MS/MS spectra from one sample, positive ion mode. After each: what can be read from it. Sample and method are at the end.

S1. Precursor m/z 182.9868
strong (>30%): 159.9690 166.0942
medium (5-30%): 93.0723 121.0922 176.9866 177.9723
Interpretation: Tentative composition C9H4NaOS+. Some main peaks are unassigned, so the spectrum may be mixed. tR 2.3 min.

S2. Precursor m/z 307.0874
strong (>30%): 307.0841 [C13H15N4O3S+ (precursor)]
medium (5-30%): 105.0369 [C4H9OS+] 124.0853 [C6H10N3+] 138.0561 [C7H8NO2+] 148.0430 [C5H10NO2S+] 148.0618 157.9982 184.0103 185.0092 204.0457 205.0322 [C11H9O2S+] 213.1213 241.0937 242.1175
Interpretation: Tentative composition C13H15N4O3S+. This scan alone may not settle the call. tR 2.4 min.
Possible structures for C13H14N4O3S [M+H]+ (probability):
- formylsulfamethin, Cc1cc(NS(=O)(=O)c2ccc(NC=O)cc2)nc(C)n1 0.07
- C=Nc1ccc(S(=O)(=O)Nc2nc(C)cc(C)n2)cc1O (in silico) 0.07
- Cc1cc(C)nc(NS(=O)(=O)c2ccc(NC=O)cc2)n1 0.06
- other 0.80

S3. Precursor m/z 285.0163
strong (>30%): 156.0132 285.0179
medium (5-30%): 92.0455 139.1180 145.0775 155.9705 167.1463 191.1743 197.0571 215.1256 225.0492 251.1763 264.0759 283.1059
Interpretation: Tentative composition C10H10ClN4O2S+. This scan alone may not settle the call. tR 2.9 min.

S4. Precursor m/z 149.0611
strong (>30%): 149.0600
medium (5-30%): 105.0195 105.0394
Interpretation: Tentative composition C9H9O2+. May be an in-source fragment. tR 5.0 min.

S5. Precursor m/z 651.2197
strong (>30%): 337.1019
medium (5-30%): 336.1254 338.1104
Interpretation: Ion formula C36H36NaO10+; adduct and structure open. This scan alone may not settle the call. tR 5.3 min.

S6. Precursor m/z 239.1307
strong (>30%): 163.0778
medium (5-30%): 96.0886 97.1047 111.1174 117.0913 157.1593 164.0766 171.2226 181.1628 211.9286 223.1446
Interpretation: By mass alone: 111.1174 C8H15+. Candidate ion formulas, none certain: C10H23O4S+ (44% of fragment height). tR 5.5 min.

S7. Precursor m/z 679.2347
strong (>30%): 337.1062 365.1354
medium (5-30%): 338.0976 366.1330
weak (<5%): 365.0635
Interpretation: Candidate ion formulas, none certain: C29H43O18+ (90% of fragment height). tR 5.9 min.

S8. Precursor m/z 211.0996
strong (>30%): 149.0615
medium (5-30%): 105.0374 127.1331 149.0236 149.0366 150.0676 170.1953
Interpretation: Candidate ion formulas, none certain: C8H19O4S+ (44% of fragment height). tR 6.5 min.

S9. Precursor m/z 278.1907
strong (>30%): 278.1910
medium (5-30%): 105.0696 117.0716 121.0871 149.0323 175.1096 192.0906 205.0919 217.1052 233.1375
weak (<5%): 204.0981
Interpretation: Tentative composition C20H24N+. tR 8.3 min.

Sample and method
Instrument: maXis
Method: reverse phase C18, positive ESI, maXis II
Run type: pooled QC
Data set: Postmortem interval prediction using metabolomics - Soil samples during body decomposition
